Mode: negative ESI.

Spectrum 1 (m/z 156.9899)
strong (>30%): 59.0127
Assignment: Neutral losses: H3PO4 to 59.0127. Formula: undetermined. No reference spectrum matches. It comes off at 424 s. Energy setting: 30.

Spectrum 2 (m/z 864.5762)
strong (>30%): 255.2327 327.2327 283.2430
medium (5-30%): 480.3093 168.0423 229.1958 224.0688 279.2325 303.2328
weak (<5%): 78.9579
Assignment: Main product ions: 480.3093 C30H42NO4-, 279.2325 C18H31O2-, 229.1958 C17H25-, 224.0688 C7H15NO5P-, 168.0423 C4H11NO4P-, 78.9579 O3P-. The ion is C48H83NO10P-. Class: Glycerophospholipids. It comes off at 427 s. Energy setting: 30.

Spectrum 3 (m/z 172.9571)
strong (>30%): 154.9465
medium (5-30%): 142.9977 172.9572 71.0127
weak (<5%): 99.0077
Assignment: Reads as inorganic or metal-containing ion. It comes off at 424 s. Energy setting: 30.

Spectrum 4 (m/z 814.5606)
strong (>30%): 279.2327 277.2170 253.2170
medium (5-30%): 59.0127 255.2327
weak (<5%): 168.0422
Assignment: Best ion formula, uncertain: C44H81NO10P-. Class: Glycerophospholipids. It comes off at 425 s. Energy setting: 30.

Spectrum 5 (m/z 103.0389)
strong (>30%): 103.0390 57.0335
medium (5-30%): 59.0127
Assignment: Neutral losses: CH2O2 to 57.0335. Formula: undetermined. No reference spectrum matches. It comes off at 425 s. Energy setting: 30.

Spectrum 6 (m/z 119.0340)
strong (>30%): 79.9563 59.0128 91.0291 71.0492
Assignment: Reads as inorganic or metal-containing ion. This scan alone may not settle the call. It comes off at 426 s. Energy setting: 30.

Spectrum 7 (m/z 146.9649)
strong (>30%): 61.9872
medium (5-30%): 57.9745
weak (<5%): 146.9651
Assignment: Reads as inorganic or metal-containing ion. It comes off at 426 s. Energy setting: 30.

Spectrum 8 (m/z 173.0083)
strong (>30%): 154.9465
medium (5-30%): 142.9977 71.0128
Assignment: The ion is C6H5O6-. This scan alone may not settle the call. Some main peaks are unassigned, so the spectrum may be mixed. The spectrum may be mixed. It comes off at 426 s. Energy setting: 30.

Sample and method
Organism or sample type: Mus musculus
Acquired on: Thermo Q Exactive HF-X Orbitrap
Treatment: fasting 18 h
Extract: acetonitrile/methanol/water 4/4/2
Method: HILIC negative mode
Material: Liver
Genotype: hepatic Pptc7 knockout
Project: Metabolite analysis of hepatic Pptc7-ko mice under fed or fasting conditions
